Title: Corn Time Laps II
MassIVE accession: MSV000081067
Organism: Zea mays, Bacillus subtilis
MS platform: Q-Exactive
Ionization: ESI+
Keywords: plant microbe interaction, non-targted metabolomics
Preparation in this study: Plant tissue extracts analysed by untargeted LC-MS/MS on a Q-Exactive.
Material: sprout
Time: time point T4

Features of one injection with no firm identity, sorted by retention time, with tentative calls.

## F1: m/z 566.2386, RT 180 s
84.045 0.157 (C4H6NO+) / 85.011 0.095 (C4H5S+) / 86.006 0.106 (C3H4NS+) / 86.990 0.154 (C3H3OS+) / 102.037 0.144 (C4H8NS+) / 112.022 0.155 (C5H6NS+) /
116.016 0.108 (C4H6NOS+) / 130.032 0.112 (C5H8NOS+) / 130.050 0.153 (C5H8NO3+) / 142.032 0.300 (C6H8NOS+) / 143.027 0.269 (C5H7N2OS+) / 162.022 0.099 (C5H8NO3S+) /
189.033 1.000 / 196.043 0.105 (C9H10NO2S+) / 205.065 0.106 / 215.049 0.432 / 233.059 0.119 / 287.069 0.178
Best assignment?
Ion formula probably C23H40N3O11S+. Estimated probability 0.56.

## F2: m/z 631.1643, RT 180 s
321.037 0.067 (C16H10NaO6+) / 333.037 0.078 (C17H10NaO6+) / 335.052 0.080 (C17H12NaO6+) / 347.051 0.057 (C18H12NaO6+) / 349.031 0.080 (C17H10NaO7+) / 356.153 0.162 /
363.047 0.064 (C18H12NaO7+) / 365.063 0.067 (C18H14NaO7+) / 381.059 0.057 / 395.074 0.091 (C19H16NaO8+) / 435.068 0.109 (C21H16NaO9+) / 449.085 0.097 (C22H18NaO9+) /
453.079 0.272 (C21H18NaO10+) / 467.095 0.290 (C22H20NaO10+) / 485.107 0.070 (C22H22NaO11+) / 599.137 0.144 (C27H28NaO14+ (loss of CH4O)) / 613.153 0.100 (C28H30NaO14+ (loss of H2O)) / 631.164 1.000 (precursor)
Best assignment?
C28H32NaO15+; most likely C28H32O15 as [M+Na]+. No structure assigned. This ion alone may not settle the call. Estimated probability 0.89.

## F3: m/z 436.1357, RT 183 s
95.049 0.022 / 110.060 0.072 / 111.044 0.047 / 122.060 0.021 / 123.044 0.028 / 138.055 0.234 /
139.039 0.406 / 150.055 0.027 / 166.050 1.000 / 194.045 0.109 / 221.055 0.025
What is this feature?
Ranked ion formulas (unconfirmed): C19H22N3O9+ (score 0.62, explains 100%); C20H26N3O4S2+ (score 0.12, explains 97%). The first would be C19H21N3O9 as [M+H]+. Under C19H22N3O9+: fragments: 194.045 C9H8NO4+, 166.050 C8H8NO3+, 139.039 C7H7O3+, 138.055 C7H8NO2+, 111.044 C6H7O2+, 110.060 C6H8NO+.

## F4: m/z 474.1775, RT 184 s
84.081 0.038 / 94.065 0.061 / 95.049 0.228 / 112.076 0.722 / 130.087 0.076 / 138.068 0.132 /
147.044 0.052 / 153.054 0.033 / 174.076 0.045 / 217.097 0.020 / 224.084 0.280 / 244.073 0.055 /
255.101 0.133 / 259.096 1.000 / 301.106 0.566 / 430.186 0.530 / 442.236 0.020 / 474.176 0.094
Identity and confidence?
Ranked ion formulas (unconfirmed): C24H28NO9+ (score 0.35, explains 96%). Losses from the precursor: CO2 to 430.186. By mass alone: 130.087 C6H12NO2+, 112.076 C6H10NO+, 95.049 C6H7O+, 94.065 C6H8N+.

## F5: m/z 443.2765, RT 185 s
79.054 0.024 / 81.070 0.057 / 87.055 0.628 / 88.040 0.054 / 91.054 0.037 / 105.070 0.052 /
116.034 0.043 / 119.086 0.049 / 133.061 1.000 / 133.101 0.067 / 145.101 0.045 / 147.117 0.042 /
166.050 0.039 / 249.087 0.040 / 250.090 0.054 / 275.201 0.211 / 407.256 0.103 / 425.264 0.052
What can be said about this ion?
Ranked ion formulas (unconfirmed): C22H39N2O7+ (score 0.40, explains 93%). Losses from the precursor: 2 H2O to 407.256. By mass alone: 133.101 C10H13+, 105.070 C8H9+, 88.040 C3H6NO2+, 87.055 C3H7N2O+, 81.070 C6H9+.

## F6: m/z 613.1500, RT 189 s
85.029 0.113 (C4H5O2+) / 127.039 0.075 (C6H7O3+) / 169.189 0.060 / 184.073 0.077 (C9H12O4+•) / 196.890 0.074 / 216.123 0.093 /
335.053 0.118 (C17H12NaO6+) / 347.054 0.334 / 363.048 0.118 (C18H12NaO7+) / 365.065 0.104 / 395.074 0.082 (C19H16NaO8+) / 449.086 0.124 (C22H18NaO9+) /
467.094 0.682 (C22H20NaO10+) / 613.154 1.000 (precursor)
Which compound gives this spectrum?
Tentatively 3'-O-Methylmaysin, COc1cc(-c2cc(=O)c3c(O)c(C4OC(C)C(=O)C(O)C4OC4OC(C)C(O)C(O)C4O)c(O)cc3o2)ccc1O or a related isomer (C28H30O14, [M+Na]+). Class: Flavonoids. Estimated probability 0.52.

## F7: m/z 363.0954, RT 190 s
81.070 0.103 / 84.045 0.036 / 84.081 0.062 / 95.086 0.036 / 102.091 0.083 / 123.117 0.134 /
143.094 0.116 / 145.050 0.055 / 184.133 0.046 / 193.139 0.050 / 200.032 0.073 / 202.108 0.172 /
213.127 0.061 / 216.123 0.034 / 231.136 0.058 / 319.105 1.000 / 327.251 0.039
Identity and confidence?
Ranked ion formulas (unconfirmed): C13H20N2O8P+ (score 0.08, explains 83%). Losses from the precursor: CO2 to 319.105. By mass alone: 123.117 C9H15+, 102.091 C5H12NO+, 84.081 C5H10N+, 81.070 C6H9+.

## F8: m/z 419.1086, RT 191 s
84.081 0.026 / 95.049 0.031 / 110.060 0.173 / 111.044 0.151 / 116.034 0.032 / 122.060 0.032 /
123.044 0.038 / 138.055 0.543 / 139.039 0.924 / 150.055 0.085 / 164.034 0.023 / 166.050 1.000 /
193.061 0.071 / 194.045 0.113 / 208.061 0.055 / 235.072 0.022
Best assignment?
Ranked ion formulas (unconfirmed): C19H19N2O9+ (score 0.54, explains 100%). The first would be C19H18N2O9 as [M+H]+. Under C19H19N2O9+: fragment formulas: 208.061 C10H10NO4+, 194.045 C9H8NO4+, 193.061 C9H9N2O3+, 166.050 C8H8NO3+, 150.055 C8H8NO2+, 139.039 C7H7O3+, 138.055 C7H8NO2+, 111.044 C6H7O2+, 110.060 C6H8NO+.

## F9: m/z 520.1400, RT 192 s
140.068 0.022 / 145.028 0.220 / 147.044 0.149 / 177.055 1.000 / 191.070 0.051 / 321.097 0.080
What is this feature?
Ranked ion formulas (unconfirmed): C22H27NNaO12+ (score 0.21, explains 94%); C26H27NNaO7S+ (score 0.09, explains 94%).

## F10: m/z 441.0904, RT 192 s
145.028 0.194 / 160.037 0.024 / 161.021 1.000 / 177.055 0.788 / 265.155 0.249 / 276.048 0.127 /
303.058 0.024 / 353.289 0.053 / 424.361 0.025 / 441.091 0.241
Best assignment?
Ranked ion formulas (unconfirmed): C17H21N4O6S2+ (score 0.12, explains 90%).

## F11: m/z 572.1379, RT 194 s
111.900 0.051 / 164.195 0.054 / 346.037 0.110 (C10H13NNaO11+) / 361.090 1.000 / 379.100 0.454 (C16H20NaO9+) / 407.094 0.097 (C17H20NaO10+)
Best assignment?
C25H27NNaO13+; most likely C25H27NO13 as [M+Na]+. No structure assigned. This ion alone may not settle the call. Estimated probability 0.85.

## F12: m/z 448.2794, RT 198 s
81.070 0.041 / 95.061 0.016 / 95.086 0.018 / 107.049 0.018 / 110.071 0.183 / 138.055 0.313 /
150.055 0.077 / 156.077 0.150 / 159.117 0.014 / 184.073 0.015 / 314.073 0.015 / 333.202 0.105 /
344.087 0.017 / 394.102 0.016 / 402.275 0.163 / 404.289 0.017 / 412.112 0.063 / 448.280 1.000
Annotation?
Ranked ion formulas (unconfirmed): C24H38N3O5+ (score 0.23, explains 75%). Losses from the precursor: CH2O2 to 402.275. By mass alone: 156.077 C6H10N3O2+, 110.071 C5H8N3+, 107.049 C7H7O+, 95.086 C7H11+, 95.061 C5H7N2+, 81.070 C6H9+. Possible markers: 110.071 (histidine immonium).

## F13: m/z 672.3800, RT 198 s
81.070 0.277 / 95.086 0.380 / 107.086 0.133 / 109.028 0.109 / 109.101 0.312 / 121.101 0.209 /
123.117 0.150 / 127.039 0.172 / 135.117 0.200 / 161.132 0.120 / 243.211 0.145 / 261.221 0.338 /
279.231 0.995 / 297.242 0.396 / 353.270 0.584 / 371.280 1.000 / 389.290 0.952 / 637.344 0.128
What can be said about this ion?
Ranked ion formulas (unconfirmed): C30H58NO15+ (score 0.80, explains 100%). The first would be C30H54O15 as [M+NH4]+. Under C30H58NO15+: main product ions: 637.344 C30H53O14+, 389.290 C21H41O6+, 371.280 C21H39O5+, 353.270 C21H37O4+, 297.242 C18H33O3+, 279.231 C18H31O2+, 261.221 C18H29O+, 243.211 C18H27+, 161.132 C12H17+, 135.117 C10H15+, 127.039 C6H7O3+, 123.117 C9H15+, 121.101 C9H13+, 109.101 C8H13+, 109.028 C6H5O2+, 107.086 C8H11+, 95.086 C7H11+, 81.070 C6H9+. Losses from the precursor: H2O + NH3 to 637.344.

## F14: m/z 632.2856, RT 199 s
76.022 0.186 (C2H6NS+) / 81.070 0.078 (C6H9+) / 140.069 0.370 / 162.022 0.372 (C5H8NO3S+) / 179.048 0.342 / 233.059 0.150 /
266.122 0.075 (C14H20NO2S+) / 289.179 0.201 (C18H25O3+) / 308.090 0.148 / 321.153 0.209 (C18H25O3S+) / 346.184 0.206 (C20H28NO2S+) / 357.150 0.169 (C12H25N2O10+) /
364.193 0.371 (C20H30NO3S+) / 382.204 0.167 (C20H32NO4S+) / 449.213 0.083 (C19H33N2O10+) / 467.222 0.623 / 485.231 1.000 (C23H37N2O7S+) / 557.252 0.081 (C26H41N2O9S+ (loss of C2H5NO2))
Which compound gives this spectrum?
Ion formula probably C28H46N3O11S+. Estimated probability 0.56.

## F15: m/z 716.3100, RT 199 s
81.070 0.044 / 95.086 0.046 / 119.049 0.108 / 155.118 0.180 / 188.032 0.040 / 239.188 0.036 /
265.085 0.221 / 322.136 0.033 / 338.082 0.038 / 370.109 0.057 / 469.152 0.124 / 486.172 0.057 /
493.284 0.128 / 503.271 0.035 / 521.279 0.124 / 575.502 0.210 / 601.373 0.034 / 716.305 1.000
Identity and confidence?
By mass alone: 155.118 C8H15N2O+, 95.086 C7H11+, 81.070 C6H9+.

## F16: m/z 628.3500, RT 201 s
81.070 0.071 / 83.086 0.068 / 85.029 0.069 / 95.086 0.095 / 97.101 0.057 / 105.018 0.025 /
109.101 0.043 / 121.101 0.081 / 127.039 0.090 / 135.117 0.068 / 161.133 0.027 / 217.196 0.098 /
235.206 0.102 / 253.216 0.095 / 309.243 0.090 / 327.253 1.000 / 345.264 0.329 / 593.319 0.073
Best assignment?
By mass alone: 135.117 C10H15+, 121.101 C9H13+, 97.101 C7H13+, 95.086 C7H11+, 85.029 C4H5O2+, 83.086 C6H11+, 81.070 C6H9+.

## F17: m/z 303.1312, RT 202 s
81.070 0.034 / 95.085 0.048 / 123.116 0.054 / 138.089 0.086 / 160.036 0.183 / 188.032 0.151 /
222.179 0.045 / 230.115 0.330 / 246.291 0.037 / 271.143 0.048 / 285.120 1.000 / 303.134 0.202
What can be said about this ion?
Ranked ion formulas (unconfirmed): C14H20N2NaO4+ (score 0.35, explains 84%). Losses from the precursor: H2O to 285.120. By mass alone: 123.116 C9H15+.

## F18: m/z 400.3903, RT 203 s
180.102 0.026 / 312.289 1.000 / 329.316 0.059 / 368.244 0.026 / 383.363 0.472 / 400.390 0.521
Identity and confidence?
Ranked ion formulas (unconfirmed): C23H50N3O2+ (score 0.87, explains 94%). The first would be C23H49N3O2 as [M+H]+. Under C23H50N3O2+: peaks explained: 383.363 C23H47N2O2+, 329.316 C19H41N2O2+, 312.289 C19H38NO2+. Losses from the precursor: NH3 to 383.363.

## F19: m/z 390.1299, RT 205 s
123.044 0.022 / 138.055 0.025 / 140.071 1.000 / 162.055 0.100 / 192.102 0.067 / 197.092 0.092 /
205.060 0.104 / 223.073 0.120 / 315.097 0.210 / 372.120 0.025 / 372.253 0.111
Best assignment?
Ranked ion formulas (unconfirmed): C18H20N3O7+ (score 0.76, explains 77%). The first would be C18H19N3O7 as [M+H]+. Under C18H20N3O7+: main product ions: 315.097 C16H15N2O5+, 205.060 C10H9N2O3+, 197.092 C9H13N2O3+, 192.102 C11H14NO2+, 162.055 C9H8NO2+, 140.071 C7H10NO2+. Losses from the precursor: C2H5NO2 to 315.097.

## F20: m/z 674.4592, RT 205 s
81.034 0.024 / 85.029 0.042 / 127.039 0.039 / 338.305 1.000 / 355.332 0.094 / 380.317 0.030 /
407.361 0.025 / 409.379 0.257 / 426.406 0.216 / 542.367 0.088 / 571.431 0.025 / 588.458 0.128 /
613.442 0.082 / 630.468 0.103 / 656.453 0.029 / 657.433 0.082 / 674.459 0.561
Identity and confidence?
Ranked ion formulas (unconfirmed): C34H64N3O10+ (score 0.76, explains 90%); C37H65NNaO8+ (score 0.23, explains 87%). The first would be C34H60N2O10 as [M+NH4]+. Under C34H64N3O10+: main product ions: 657.433 C34H61N2O10+, 630.468 C33H64N3O8+, 613.442 C33H61N2O8+, 588.458 C31H62N3O7+, 426.406 C25H52N3O2+, 409.379 C25H49N2O2+, 355.332 C21H43N2O2+, 338.305 C21H40NO2+, 85.029 C4H5O2+. Losses from the precursor: CO2 to 630.468, C3H2O3 to 588.458.

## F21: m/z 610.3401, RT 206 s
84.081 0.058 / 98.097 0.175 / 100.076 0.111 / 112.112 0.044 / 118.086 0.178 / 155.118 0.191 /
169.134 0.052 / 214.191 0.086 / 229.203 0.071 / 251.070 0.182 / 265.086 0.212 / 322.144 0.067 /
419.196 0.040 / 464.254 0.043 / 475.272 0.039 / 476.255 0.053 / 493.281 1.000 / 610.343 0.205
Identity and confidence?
By mass alone: 169.134 C9H17N2O+, 155.118 C8H15N2O+, 118.086 C5H12NO2+, 100.076 C5H10NO+, 98.097 C6H12N+, 84.081 C5H10N+.

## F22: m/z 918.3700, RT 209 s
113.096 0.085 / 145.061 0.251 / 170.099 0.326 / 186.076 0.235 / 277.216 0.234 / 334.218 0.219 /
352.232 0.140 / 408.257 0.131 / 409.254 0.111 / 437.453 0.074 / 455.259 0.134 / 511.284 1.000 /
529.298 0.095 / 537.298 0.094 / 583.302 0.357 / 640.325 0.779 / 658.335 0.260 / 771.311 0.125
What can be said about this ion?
By mass alone: 145.061 C5H9N2O3+, 113.096 C7H13O+.

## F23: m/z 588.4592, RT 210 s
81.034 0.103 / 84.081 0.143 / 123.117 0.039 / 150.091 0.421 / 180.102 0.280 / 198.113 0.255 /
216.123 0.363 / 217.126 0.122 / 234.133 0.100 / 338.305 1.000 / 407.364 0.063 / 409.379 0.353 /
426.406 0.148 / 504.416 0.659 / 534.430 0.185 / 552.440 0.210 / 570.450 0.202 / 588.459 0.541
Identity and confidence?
Ranked ion formulas (unconfirmed): C31H62N3O7+ (score 0.33, explains 89%). Losses from the precursor: H2O to 570.450, 2 H2O to 552.440, 3 H2O to 534.430, C6H10O5 to 426.406. By mass alone: 84.081 C5H10N+, 81.034 C5H5O+.

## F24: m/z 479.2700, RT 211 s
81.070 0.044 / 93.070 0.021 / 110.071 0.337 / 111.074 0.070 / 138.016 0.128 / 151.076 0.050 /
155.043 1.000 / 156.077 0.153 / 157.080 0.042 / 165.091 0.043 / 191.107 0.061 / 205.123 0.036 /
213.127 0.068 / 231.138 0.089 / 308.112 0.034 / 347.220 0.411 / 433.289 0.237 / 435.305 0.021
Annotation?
By mass alone: 156.077 C6H10N3O2+, 110.071 C5H8N3+. Possible markers: 110.071 (histidine immonium).

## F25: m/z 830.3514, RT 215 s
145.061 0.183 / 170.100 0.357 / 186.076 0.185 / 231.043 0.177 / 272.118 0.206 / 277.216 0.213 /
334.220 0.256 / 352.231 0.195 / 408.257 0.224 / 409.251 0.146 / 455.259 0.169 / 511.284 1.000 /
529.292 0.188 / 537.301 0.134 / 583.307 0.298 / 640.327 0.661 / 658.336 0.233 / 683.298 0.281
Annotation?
By mass alone: 145.061 C5H9N2O3+.
